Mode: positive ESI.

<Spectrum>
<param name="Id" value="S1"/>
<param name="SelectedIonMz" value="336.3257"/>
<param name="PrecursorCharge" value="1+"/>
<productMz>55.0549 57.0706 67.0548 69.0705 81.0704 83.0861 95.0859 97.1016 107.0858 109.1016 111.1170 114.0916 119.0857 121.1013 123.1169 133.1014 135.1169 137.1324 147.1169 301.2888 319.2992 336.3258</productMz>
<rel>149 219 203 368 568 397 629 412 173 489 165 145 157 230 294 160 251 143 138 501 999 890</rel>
<ann>"C4H7+" "C4H9+" "C5H7+" "C5H9+" "C6H9+" "C6H11+" "C7H11+" "C7H13+" "C8H11+" "C8H13+" "C8H15+" "C6H12NO+" "C9H11+" "C9H13+" "C9H15+" "C10H13+" "C10H15+" "C10H17+" "C11H15+" "C22H37+ loss of H2O + NH3" "" "C22H42NO+ precursor"</ann>
</Spectrum>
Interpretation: Ion formula C22H42NO+; adduct and structure open. Elutes at 991 s.

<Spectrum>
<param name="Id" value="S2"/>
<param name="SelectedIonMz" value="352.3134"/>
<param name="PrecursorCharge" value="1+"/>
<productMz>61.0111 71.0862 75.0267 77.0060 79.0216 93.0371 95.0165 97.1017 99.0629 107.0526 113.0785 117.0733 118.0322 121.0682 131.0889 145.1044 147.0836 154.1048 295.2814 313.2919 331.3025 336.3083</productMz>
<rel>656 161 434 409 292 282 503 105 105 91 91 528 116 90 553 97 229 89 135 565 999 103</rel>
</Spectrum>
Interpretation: Small ions: 97.1017 C7H13+, 71.0862 C5H11+. No formula scored well. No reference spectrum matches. Elutes at 1009 s.

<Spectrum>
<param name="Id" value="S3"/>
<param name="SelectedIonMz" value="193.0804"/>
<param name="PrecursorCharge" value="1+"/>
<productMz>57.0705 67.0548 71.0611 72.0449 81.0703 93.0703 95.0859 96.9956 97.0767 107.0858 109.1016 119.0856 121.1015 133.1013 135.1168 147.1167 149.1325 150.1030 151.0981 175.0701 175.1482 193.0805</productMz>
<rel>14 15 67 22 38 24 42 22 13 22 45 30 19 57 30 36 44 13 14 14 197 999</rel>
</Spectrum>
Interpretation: Small ions: 133.1013 C10H13+, 119.0856 C9H11+, 107.0858 C8H11+, 93.0703 C7H9+, 81.0703 C6H9+, 72.0449 C3H6NO+, 67.0548 C5H7+. No formula scored well. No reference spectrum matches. Elutes at 1009 s.

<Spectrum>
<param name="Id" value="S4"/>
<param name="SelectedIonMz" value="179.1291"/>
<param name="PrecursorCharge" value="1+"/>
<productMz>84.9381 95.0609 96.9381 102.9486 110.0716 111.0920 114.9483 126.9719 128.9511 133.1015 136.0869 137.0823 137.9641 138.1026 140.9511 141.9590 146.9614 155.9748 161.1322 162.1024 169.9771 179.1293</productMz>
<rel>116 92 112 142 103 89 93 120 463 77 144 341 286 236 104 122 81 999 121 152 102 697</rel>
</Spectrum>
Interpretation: Ion formula C9H15N4+; adduct and structure open. Elutes at 999 s.

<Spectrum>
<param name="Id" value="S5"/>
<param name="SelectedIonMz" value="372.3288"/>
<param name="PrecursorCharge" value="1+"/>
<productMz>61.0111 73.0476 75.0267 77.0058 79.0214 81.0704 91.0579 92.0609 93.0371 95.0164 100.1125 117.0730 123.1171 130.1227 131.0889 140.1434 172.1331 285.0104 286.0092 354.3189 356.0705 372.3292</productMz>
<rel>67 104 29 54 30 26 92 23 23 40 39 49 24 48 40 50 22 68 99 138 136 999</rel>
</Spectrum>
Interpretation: Losses from the precursor: H2O to 354.3189. Small ions: 140.1434 C9H18N+, 130.1227 C7H16NO+, 123.1171 C9H15+, 100.1125 C6H14N+, 81.0704 C6H9+. No formula scored well. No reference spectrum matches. Elutes at 1015 s.

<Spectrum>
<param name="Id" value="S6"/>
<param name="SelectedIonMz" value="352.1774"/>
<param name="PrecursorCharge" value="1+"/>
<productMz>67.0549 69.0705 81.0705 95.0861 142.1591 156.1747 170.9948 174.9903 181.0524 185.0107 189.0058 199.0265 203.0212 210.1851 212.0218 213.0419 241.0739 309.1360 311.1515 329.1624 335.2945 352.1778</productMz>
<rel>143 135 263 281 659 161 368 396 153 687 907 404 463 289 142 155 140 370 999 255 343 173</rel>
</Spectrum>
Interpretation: Small ions: 156.1747 C10H22N+, 142.1591 C9H20N+, 95.0861 C7H11+, 81.0705 C6H9+, 69.0705 C5H9+, 67.0549 C5H7+. No formula scored well. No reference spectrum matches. Elutes at 996 s.

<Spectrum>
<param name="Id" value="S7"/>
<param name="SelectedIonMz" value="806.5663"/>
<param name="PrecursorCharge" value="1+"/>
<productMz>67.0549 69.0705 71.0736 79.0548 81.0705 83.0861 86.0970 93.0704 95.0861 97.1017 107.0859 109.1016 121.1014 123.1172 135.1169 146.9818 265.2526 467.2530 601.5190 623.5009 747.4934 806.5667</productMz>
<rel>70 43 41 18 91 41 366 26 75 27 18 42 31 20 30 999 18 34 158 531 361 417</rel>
<ann>"C5H7+" "C5H9+" "" "" "C6H9+" "C6H11+" "C5H12N+" "" "C7H11+" "" "" "C8H13+" "" "" "" "C2H5NaO4P+" "" "" "" "" "C41H73NaO8P+ loss of C3H9N" "C44H82NNaO8P+ precursor"</ann>
</Spectrum>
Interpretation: Ion C44H82NNaO8P+, likely [M+Na]+ of C44H82NO8P; structure open. Likely class: Glycerophospholipids. Elutes at 1009 s.

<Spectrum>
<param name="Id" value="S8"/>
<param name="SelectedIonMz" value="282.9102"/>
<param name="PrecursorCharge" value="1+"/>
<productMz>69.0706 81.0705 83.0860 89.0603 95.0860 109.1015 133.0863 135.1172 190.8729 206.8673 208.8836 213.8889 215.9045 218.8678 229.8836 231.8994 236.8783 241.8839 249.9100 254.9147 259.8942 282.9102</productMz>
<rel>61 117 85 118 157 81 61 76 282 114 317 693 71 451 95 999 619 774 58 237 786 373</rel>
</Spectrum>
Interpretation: Reads as inorganic or metal-containing ion. Elutes at 1001 s.

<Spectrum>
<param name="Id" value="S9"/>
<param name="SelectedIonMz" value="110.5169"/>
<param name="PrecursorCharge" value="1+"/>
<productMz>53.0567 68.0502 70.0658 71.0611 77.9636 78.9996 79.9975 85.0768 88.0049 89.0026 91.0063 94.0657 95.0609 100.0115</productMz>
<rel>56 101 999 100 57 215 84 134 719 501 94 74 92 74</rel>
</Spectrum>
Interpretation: No formula scored well. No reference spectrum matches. Elutes at 1027 s.

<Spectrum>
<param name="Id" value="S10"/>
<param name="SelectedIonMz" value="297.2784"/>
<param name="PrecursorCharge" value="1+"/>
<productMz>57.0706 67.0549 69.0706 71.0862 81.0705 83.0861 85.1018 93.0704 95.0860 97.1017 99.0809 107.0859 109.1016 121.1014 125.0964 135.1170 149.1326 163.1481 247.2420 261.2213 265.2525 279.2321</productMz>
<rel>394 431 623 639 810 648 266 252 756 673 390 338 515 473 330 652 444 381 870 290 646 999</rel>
<ann>"C4H9+" "C5H7+" "C5H9+" "C5H11+" "C6H9+" "C6H11+" "C6H13+" "C7H9+" "C7H11+" "C7H13+" "C6H11O+" "C8H11+" "C8H13+" "C9H13+" "C8H13O+" "C10H15+" "C11H17+" "C12H19+" "C18H31+ loss of CH6O2" "" "C18H33O+ loss of CH4O" ""</ann>
</Spectrum>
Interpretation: Ion formula C19H37O2+; adduct and structure open. Likely class: Fatty Acyls. Elutes at 1011 s.

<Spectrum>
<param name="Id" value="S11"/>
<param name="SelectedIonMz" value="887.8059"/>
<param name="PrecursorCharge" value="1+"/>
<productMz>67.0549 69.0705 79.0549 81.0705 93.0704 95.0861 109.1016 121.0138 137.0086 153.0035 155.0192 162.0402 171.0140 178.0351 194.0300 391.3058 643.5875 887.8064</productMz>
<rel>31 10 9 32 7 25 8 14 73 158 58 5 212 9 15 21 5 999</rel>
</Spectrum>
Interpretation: Small ions: 95.0861 C7H11+, 81.0705 C6H9+, 67.0549 C5H7+. No formula scored well. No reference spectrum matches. Elutes at 1010 s.

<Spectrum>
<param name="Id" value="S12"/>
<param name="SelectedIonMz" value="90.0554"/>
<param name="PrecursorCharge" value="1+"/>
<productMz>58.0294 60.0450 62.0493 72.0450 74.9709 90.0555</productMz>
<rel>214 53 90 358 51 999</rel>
<ann>"C2H4NO+ loss of CH4O" "C2H6NO+ loss of CH2O" "" "C3H6NO+ loss of H2O" "" "C3H8NO2+ precursor"</ann>
</Spectrum>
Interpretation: Ion C3H8NO2+, likely [M+H]+ of C3H7NO2; structure open. Elutes at 993 s.
Structure candidates for C3H7NO2 [M+H]+, most likely first: methoxyacetamide, COCC(N)=O (7%) | 3-(aminomethyl)oxiran-2-ol, NCC1OC1O (5%) | 2-iminopropane-1,1-diol, CC(=N)C(O)O (5%) | 3-(methylamino)oxiran-2-ol, CNC1OC1O (5%) | not listed (78%)

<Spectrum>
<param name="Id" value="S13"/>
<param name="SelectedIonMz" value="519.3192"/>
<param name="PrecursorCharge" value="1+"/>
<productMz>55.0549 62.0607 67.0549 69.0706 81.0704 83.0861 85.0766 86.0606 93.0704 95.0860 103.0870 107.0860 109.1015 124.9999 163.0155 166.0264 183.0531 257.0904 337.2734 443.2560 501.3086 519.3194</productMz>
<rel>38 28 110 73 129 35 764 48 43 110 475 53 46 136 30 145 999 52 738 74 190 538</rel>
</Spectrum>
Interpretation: Small ions: 107.0860 C8H11+, 103.0870 C4H11N2O+, 95.0860 C7H11+, 85.0766 C4H9N2+, 81.0704 C6H9+, 69.0706 C5H9+, 67.0549 C5H7+. Tentative formulas, best first: C30H44N2NaO4+ (score 0.24, explains 100%). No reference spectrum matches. Elutes at 992 s.

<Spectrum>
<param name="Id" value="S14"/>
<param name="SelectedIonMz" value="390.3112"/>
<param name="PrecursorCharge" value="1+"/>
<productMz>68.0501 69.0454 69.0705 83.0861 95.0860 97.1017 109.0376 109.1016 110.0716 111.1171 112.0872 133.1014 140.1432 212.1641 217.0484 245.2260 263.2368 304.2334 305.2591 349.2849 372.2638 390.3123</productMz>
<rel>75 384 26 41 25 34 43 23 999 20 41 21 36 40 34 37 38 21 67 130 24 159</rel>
<ann>"C4H6N+" "C3H5N2+" "" "C6H11+" "" "" "" "" "C5H8N3+" "" "C5H10N3+" "" "" "" "" "" "" "" "C19H33N2O+ loss of C4H7NO" "C21H37N2O2+ loss of C2H3N" "" "C23H40N3O2+ precursor"</ann>
</Spectrum>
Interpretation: Tentative composition C23H40N3O2+. Elutes at 1011 s.

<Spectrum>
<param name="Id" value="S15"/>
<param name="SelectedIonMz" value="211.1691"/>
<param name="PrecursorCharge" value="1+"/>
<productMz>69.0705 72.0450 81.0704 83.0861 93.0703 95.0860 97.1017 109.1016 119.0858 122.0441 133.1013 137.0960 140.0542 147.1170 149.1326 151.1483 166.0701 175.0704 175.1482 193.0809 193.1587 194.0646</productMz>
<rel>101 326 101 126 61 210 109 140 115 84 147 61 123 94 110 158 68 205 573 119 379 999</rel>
<ann>"C5H9+" "" "C6H9+" "C6H11+" "C7H9+" "C7H11+" "C7H13+" "C8H13+" "" "" "C10H13+ loss of C3H10O2" "C9H13O+ loss of C4H10O" "" "C11H15+ loss of C2H8O2" "C11H17+ loss of C2H6O2" "C11H19+ loss of C2H4O2" "" "" "C13H19+ loss of 2 H2O" "" "C13H21O+ loss of H2O" ""</ann>
</Spectrum>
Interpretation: Ion C13H23O2+, likely [M+H]+ of C13H22O2; structure open. Elutes at 1012 s.

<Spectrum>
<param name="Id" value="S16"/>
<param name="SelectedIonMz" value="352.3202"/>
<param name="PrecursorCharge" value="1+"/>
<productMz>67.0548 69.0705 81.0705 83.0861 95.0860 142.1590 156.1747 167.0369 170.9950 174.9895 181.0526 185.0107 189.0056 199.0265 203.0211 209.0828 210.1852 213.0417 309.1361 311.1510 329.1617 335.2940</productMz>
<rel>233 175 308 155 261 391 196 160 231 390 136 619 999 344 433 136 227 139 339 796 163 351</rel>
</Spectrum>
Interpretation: Ion formula C22H42NO2+; adduct and structure open. A better scan would help confirm this. Much of the strong signal is not assigned to this ion. Elutes at 997 s.

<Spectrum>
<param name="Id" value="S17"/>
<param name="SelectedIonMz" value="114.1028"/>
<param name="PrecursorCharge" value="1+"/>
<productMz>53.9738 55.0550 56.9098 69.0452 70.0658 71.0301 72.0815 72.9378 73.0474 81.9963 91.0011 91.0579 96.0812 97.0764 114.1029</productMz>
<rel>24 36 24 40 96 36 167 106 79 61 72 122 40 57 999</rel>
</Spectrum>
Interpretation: Ion formula C5H12N3+; adduct and structure open. Elutes at 1003 s.

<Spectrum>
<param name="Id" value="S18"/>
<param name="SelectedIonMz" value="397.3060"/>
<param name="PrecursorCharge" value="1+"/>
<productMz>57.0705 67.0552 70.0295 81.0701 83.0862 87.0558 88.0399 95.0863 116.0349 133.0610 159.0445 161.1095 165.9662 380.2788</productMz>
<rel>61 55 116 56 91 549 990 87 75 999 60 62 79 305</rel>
<ann>"C4H9+" "C5H7+" "C3H4NO+" "C6H9+" "C6H11+" "C3H7N2O+" "C3H6NO2+" "C7H11+" "C4H6NO3+" "C4H9N2O3+" "C10H7O2+" "" "" ""</ann>
</Spectrum>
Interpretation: Tentatively the lipid FA 18:1 amide of asparagine (C22H40N2O4, [M+H]+). Elutes at 994 s.

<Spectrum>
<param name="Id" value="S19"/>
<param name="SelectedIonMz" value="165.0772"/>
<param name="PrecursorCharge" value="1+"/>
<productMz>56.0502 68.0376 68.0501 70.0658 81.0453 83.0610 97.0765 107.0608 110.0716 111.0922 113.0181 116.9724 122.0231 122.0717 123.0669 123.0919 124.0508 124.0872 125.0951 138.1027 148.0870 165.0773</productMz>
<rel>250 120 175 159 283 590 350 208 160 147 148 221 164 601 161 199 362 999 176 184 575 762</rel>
<ann>"C3H6N+" "" "C4H6N+ loss of C3H3N3O" "C4H8N+ loss of C3HN3O" "C4H5N2+ loss of C3H4N2O" "C4H7N2+ loss of C3H2N2O" "C5H9N2+ loss of C2N2O" "C6H7N2+ loss of CH2N2O" "C5H8N3+ loss of C2HNO" "" "" "" "C4H2N4O+•" "C6H8N3+ loss of HNCO" "C5H7N4+ loss of C2H2O" "" "C5H6N3O+ loss of C2H3N" "" "" "" "" "C7H9N4O+ precursor"</ann>
</Spectrum>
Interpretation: Ion formula C7H9N4O+; adduct and structure open. Elutes at 1032 s.

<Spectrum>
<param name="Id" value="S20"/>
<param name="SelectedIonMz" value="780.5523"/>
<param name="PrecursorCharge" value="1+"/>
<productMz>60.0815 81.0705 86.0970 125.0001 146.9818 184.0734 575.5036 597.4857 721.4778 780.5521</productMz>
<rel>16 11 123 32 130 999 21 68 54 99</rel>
<ann>"" "" "C5H12N+" "" "" "C5H15NO4P+" "" "C32H70O7P+" "" "C44H79NO8P+ precursor"</ann>
</Spectrum>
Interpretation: Probably PC 36:5, C44H78NO8P, as [M+H]+. Elutes at 1016 s.

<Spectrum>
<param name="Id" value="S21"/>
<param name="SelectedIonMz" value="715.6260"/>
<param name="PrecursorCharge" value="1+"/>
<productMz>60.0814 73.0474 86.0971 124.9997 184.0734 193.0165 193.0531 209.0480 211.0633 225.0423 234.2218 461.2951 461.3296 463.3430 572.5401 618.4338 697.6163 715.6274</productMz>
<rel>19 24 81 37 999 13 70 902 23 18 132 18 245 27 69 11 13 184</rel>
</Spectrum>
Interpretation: Small ions: 86.0971 C5H12N+. Tentative formulas, best first: C43H87O5S+ (score 0.12, explains 64%). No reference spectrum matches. Elutes at 1016 s.

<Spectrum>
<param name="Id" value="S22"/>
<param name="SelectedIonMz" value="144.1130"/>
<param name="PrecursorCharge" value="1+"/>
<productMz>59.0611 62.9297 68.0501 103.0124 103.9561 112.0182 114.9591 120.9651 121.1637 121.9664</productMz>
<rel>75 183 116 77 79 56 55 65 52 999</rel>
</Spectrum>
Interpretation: Ion formula C6H14N3O+; adduct and structure open. This ion alone may not settle the call. Much of the strong signal is not assigned to this ion. Elutes at 1021 s.

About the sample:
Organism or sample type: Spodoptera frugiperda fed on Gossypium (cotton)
Mass spectrometer: Q Exactive
Preparation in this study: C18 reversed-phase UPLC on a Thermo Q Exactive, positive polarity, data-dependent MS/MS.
Material: larval faeces
Method: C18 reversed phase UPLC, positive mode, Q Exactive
Dataset: Massive Cotton pos gutcontent faeces
